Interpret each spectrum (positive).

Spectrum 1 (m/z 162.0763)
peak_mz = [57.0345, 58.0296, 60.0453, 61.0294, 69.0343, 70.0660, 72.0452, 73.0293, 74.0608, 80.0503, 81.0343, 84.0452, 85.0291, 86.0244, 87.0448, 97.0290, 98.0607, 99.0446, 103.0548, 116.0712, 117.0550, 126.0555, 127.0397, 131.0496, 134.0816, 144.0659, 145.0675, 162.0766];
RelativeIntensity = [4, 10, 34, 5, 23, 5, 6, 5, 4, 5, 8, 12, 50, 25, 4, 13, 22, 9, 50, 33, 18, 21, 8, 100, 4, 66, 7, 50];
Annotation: Composition C6H12NO4+; not identified further. Retention 3.9 min.
Possible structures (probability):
0.11 2-amino-3,4,5,6-tetrahydroxyhexanal, NC(C=O)C(O)C(O)C(O)CO as [M+H-H2O]+
0.05 Glucosamine, NC1C(O)OC(CO)C(O)C1O as [M+H-H2O]+
0.03 3-amino-2,3-dideoxy-scyllo-inosose, NC1CC(=O)C(O)C(O)C1O as [M+H]+
0.81 not listed
Peaks:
57.0345: C3H5O+
58.0296: C2H4NO+
60.0453: C2H6NO+
61.0294: C2H5O2+
69.0343: C4H5O+ (loss of C2H7NO3)
70.0660: C4H8N+ (loss of C2H4O4)
72.0452: C3H6NO+ (loss of C3H6O3)
73.0293: C3H5O2+ (loss of C3H7NO2)
74.0608: C3H8NO+ (loss of C3H4O3)
80.0503: C5H6N+ (loss of CH6O4)
81.0343: C5H5O+ (loss of CH7NO3)
84.0452: C4H6NO+ (loss of C2H6O3)
85.0291: C4H5O2+ (loss of C2H7NO2)
86.0244: C3H4NO2+ (loss of C3H8O2)
97.0290: C5H5O2+ (loss of CH7NO2)
98.0607: C5H8NO+ (loss of CH2O2 + H2O)
99.0446: C5H7O2+ (loss of CH5NO2)
116.0712: C5H10NO2+ (loss of CH2O2)
117.0550: C5H9O3+ (loss of CH3NO)
126.0555: C6H8NO2+ (loss of 2 H2O)
127.0397: C6H7O3+ (loss of H2O + NH3)
134.0816: C5H12NO3+ (loss of CO)
144.0659: C6H10NO3+ (loss of H2O)
162.0766: C6H12NO4+ precursor

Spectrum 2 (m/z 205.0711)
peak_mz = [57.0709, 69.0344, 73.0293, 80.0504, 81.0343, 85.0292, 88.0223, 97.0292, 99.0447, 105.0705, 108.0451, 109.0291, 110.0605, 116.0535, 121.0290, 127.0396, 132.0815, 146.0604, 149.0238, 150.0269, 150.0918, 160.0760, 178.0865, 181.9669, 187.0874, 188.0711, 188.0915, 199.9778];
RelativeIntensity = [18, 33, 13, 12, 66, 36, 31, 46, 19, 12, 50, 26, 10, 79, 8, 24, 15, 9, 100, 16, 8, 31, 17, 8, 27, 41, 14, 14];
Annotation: Composition C8H13O6+; not identified further. Retention 3.9 min.

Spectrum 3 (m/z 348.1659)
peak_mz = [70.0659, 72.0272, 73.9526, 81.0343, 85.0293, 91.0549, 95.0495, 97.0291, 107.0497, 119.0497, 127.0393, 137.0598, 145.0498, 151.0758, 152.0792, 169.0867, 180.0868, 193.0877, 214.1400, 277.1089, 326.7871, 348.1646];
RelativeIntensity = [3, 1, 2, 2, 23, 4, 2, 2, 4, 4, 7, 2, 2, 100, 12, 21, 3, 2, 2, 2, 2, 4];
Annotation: Likely COc1cc(CCO)ccc1OC1OC(CO)C(O)C(O)C1O or a close isomer (C15H22O8, [M+NH4]+). Class: Organooxygen compounds. Retention 3.9 min.
Possible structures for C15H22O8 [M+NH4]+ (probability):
0.12 COc1cc(CCO)ccc1OC1OC(CO)C(O)C(O)C1O
0.08 COc1cc(CCOC2OC(CO)C(O)C(O)C2O)ccc1O
0.03 COc1ccc(CCO)cc1OC1OC(CO)C(O)C(O)C1O (in silico)
0.77 not listed
Peaks:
85.0293: C4H5O2+
119.0497: C8H7O+
127.0393: C6H7O3+
151.0758: C9H11O2+
169.0867: C9H13O3+
348.1646: C15H26NO8+ precursor

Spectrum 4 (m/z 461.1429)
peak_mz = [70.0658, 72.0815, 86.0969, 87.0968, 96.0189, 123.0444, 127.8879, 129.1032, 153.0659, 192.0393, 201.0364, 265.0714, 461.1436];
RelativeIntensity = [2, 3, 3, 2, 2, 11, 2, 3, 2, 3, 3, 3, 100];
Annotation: Low-mass fragments fit 129.1032 C6H13N2O+, 123.0444 C7H7O2+, 86.0969 C5H12N+, 72.0815 C4H10N+, 70.0658 C4H8N+. Commonly read as 86.0969 (leucine or isoleucine immonium), 70.0658 (proline immonium), though other structures fit. Tentative formulas, best first: C19H21N6O8+ (78% of fragment height). Retention 3.9 min.

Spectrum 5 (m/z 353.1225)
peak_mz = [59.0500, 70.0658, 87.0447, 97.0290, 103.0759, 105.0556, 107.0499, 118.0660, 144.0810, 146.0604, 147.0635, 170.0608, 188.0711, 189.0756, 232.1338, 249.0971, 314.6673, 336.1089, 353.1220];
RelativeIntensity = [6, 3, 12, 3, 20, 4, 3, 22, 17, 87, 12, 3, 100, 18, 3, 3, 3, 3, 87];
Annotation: Low-mass fragments fit 146.0604 C9H8NO+, 118.0660 C8H8N+, 103.0759 C5H11O2+, 87.0447 C4H7O2+, 59.0500 C3H7O+. Tentative formulas, best first: C11H22N4O7P+ (79% of fragment height). Retention 4.0 min.

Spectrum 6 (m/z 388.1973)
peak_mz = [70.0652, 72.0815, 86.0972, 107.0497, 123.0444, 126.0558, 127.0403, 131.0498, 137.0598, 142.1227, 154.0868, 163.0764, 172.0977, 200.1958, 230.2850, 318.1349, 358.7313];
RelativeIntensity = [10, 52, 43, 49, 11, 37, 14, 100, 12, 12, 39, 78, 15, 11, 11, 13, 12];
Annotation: Best ion formula, uncertain: C18H30NO8+. Retention 4.0 min.
Peaks:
70.0652: C4H8N+
72.0815: C4H10N+
86.0972: C5H12N+
107.0497: C7H7O+
123.0444: C7H7O2+
126.0558: C6H8NO2+
127.0403: C6H7O3+
131.0498: C9H7O+
137.0598: C8H9O2+
142.1227: C8H16NO+
154.0868: C8H12NO2+
163.0764: C10H11O2+
172.0977: C8H14NO3+
318.1349: C17H20NO5+ (loss of CH10O3)

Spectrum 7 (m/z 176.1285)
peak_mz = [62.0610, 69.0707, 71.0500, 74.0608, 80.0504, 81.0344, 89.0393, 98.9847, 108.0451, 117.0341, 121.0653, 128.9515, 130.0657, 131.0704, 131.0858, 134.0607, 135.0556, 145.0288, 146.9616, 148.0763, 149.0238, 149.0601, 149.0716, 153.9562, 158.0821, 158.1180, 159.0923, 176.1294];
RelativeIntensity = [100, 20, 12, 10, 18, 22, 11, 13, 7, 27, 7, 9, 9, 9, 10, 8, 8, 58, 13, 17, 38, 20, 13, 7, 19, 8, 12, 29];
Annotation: Ion C8H18NO3+, likely [M+H]+ of C8H17NO3; structure open. Retention 4.0 min.

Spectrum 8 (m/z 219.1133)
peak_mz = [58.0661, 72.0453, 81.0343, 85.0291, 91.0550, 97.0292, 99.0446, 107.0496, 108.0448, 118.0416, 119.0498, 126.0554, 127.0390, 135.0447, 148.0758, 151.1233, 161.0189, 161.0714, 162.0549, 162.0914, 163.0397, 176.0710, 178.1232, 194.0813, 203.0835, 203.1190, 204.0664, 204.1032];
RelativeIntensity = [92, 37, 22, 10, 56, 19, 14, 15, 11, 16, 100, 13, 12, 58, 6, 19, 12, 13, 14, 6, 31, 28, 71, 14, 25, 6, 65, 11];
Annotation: Ion C12H15N2O2+, likely [M+H]+ of C12H14N2O2; structure open. Retention 4.0 min.
Peaks:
58.0661: C3H8N+
72.0453: C3H6NO+
81.0343: C5H5O+
85.0291: C4H5O2+
91.0550: C7H7+
97.0292: C5H5O2+
99.0446: C5H7O2+
107.0496: C7H7O+
108.0448: C6H6NO+
118.0416: C8H6O+•
119.0498: C8H7O+
126.0554: C6H8NO2+ (loss of C6H7N)
135.0447: C8H7O2+ (loss of C4H8N2)
148.0758: C9H10NO+ (loss of C3H5NO)
161.0714: C9H9N2O+ (loss of C3H6O)
162.0549: C9H8NO2+ (loss of C3H7N)
162.0914: C10H12NO+ (loss of C2H3NO)
176.0710: C10H10NO2+ (loss of C2H5N)
203.0835: C11H11N2O2+ (loss of CH4)

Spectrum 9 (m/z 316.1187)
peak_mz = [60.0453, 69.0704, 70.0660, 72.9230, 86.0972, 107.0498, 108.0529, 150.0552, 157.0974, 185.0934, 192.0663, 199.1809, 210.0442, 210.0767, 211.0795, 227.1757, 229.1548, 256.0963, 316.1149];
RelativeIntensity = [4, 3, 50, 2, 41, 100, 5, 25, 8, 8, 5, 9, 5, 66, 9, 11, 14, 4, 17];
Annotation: Ion C17H18NO5+, likely [M+H]+ of C17H17NO5; structure open. Retention 4.0 min.
Peaks:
60.0453: C2H6NO+
70.0660: C4H8N+
86.0972: C5H12N+
107.0498: C7H7O+
150.0552: C8H8NO2+
192.0663: C10H10NO3+
210.0767: C10H12NO4+

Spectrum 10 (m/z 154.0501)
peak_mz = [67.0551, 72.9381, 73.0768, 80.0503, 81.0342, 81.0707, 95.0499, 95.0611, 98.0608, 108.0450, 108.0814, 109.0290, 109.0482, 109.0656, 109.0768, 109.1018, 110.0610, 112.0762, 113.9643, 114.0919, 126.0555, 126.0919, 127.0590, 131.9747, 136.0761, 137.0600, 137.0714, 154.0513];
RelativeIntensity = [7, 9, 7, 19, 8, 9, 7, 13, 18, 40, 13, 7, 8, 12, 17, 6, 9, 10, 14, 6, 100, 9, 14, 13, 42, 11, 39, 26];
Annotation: Ion C7H8NO3+, likely [M+H]+ of C7H7NO3; structure open. Retention 4.0 min.

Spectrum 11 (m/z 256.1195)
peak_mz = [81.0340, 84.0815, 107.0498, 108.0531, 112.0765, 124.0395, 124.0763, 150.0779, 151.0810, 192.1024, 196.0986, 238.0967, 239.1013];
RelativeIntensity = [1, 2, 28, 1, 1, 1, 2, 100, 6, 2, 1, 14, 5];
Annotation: Tentative formulas, best first: C13H14N5O+ (61% of fragment height). If right, neutral C13H13N5O, [M+H]+. Assuming C13H14N5O+: assigned ions: 150.0779 C6H8N5+, 107.0498 C7H7O+. Retention 4.0 min.

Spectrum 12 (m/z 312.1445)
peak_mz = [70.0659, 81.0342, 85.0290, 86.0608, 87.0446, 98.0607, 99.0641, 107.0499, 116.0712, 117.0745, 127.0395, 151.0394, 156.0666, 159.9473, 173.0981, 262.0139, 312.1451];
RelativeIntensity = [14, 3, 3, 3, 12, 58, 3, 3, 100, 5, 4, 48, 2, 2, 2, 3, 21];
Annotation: Ion C15H22NO6+, likely [M+H]+ of C15H21NO6; structure open. Retention 4.0 min.
Peaks:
70.0659: C4H8N+
87.0446: C4H7O2+
98.0607: C5H8NO+
116.0712: C5H10NO2+
151.0394: C8H7O3+
312.1451: C15H22NO6+ precursor

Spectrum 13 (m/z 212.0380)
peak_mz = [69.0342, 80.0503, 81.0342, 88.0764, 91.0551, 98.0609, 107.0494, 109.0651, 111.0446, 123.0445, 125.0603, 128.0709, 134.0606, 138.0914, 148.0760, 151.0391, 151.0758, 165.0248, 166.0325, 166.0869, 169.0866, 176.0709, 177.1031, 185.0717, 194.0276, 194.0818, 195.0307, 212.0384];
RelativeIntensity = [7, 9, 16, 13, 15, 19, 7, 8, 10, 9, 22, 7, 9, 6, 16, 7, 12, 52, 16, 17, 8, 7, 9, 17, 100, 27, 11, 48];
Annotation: Best ion formula, uncertain: C9H10NO3S+. This spectrum alone may not be enough to confirm it. Retention 4.0 min.
Peaks:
69.0342: C4H5O+
80.0503: C5H6N+
81.0342: C5H5O+
91.0551: C7H7+
98.0609: C5H8NO+
107.0494: C7H7O+
109.0651: C7H9O+
111.0446: C6H7O2+
123.0445: C7H7O2+ (loss of C2H3NOS)
125.0603: C7H9O2+ (loss of C2HNOS)
134.0606: C8H8NO+ (loss of CH2O2S)
148.0760: C9H10NO+ (loss of O2S)
151.0391: C8H7O3+ (loss of CH3NS)
165.0248: C8H7NOS+•
166.0325: C8H8NOS+ (loss of CH2O2)
194.0276: C9H8NO2S+ (loss of H2O)
212.0384: C9H10NO3S+ precursor

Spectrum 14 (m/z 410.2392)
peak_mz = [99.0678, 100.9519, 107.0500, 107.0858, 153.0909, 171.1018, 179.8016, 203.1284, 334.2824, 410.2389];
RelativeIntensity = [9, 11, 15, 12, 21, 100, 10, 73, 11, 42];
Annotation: Low-mass fragments fit 107.0858 C8H11+, 107.0500 C7H7O+. Retention 4.0 min.

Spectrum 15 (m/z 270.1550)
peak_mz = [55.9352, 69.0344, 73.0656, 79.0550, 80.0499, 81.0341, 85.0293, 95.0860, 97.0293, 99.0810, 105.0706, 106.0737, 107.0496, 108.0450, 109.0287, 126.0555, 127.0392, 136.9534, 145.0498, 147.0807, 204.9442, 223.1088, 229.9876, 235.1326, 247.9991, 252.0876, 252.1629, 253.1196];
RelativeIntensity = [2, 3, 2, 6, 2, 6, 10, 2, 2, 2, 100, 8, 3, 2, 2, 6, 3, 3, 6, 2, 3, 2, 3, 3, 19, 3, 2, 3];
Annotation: Best ion formula, uncertain: C10H24NO7+. Another ion of the same compound would help confirm this. Retention 4.0 min.
Peaks:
79.0550: C6H7+
81.0341: C5H5O+
85.0293: C4H5O2+
105.0706: C8H9+
145.0498: C6H9O4+

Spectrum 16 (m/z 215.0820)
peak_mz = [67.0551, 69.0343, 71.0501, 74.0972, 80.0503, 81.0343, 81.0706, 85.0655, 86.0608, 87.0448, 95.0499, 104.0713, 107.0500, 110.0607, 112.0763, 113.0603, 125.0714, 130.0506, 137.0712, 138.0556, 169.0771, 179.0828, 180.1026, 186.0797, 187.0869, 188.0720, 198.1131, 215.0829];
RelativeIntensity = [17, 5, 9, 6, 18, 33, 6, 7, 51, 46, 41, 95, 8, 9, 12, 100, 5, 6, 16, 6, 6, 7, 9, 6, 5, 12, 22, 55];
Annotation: Composition C12H11N2O2+; not identified further. Retention 4.0 min.

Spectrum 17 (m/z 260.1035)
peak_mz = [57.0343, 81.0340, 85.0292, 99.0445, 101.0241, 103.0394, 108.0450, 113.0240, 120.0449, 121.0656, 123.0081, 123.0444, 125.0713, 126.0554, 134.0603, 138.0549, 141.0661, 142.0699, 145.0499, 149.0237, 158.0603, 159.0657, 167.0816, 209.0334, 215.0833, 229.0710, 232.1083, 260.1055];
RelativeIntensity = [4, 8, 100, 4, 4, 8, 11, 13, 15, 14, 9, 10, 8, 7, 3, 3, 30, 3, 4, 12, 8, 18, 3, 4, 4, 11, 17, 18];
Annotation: Best ion formula, uncertain: C13H14N3O3+. Retention 4.0 min.
Peaks:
57.0343: C3H5O+
81.0340: C5H5O+
85.0292: C4H5O2+
103.0394: C4H7O3+
108.0450: C6H6NO+
113.0240: C5H5O3+
120.0449: C7H6NO+
121.0656: C8H9O+
123.0444: C7H7O2+
125.0713: C6H9N2O+
126.0554: C6H8NO2+
141.0661: C6H9N2O2+
149.0237: C8H5O3+
158.0603: C10H8NO+
260.1055: C13H14N3O3+ precursor

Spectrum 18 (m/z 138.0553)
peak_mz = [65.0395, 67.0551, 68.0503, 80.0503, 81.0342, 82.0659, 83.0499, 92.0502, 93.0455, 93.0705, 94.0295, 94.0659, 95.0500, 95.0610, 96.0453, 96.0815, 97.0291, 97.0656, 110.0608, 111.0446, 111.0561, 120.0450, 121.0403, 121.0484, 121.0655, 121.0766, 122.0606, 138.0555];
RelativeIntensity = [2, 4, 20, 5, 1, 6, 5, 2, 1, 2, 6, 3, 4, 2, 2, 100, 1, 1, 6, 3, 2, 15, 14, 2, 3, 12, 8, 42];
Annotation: Composition C7H8NO2+; not identified further. Some main peaks are unassigned, so the spectrum may be mixed. Retention 4.1 min.

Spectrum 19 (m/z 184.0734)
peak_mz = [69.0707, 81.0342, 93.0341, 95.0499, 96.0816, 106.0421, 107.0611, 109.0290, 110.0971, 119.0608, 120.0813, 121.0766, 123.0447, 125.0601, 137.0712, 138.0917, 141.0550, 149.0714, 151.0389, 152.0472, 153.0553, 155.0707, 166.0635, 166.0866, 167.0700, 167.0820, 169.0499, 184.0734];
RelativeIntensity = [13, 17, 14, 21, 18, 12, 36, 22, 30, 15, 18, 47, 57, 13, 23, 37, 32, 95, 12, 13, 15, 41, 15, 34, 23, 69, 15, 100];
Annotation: Mass differences fit H2O to 166.0635, CH4O to 152.0472. Low-mass fragments fit 155.0707 C8H11O3+, 153.0553 C8H9O3+, 141.0550 C7H9O3+, 137.0712 C7H9N2O+, 125.0601 C7H9O2+, 123.0447 C7H7O2+, 121.0766 C7H9N2+, 120.0813 C8H10N+, 119.0608 C7H7N2+, 109.0290 C6H5O2+, 107.0611 C6H7N2+, 96.0816 C6H10N+, 95.0499 C6H7O+, 93.0341 C6H5O+, 81.0342 C5H5O+, 69.0707 C5H9+. Commonly read as 120.0813 (phenylalanine immonium), though other structures fit. Retention 4.1 min.

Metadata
Organism or sample type: Cyrtopodium glutiniferum
MS platform: Q Exactive Plus
Preparation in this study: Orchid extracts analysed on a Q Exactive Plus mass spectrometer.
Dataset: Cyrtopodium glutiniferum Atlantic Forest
